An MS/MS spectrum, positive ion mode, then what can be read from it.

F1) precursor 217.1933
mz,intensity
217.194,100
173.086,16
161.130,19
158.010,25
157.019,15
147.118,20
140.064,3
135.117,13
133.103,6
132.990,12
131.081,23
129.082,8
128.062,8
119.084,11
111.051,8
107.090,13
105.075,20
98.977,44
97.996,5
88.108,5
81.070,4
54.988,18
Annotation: Neutral losses: C4H8 to 161.130. Low-mass fragments fit 81.070 C6H9+. Eluted at 4.7 min.

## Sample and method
Sample origin: Mus musculus
Material: macrophages
Method: QTOF positive mode
Genotype: wild type
Treatment: palmitate + oleate
Data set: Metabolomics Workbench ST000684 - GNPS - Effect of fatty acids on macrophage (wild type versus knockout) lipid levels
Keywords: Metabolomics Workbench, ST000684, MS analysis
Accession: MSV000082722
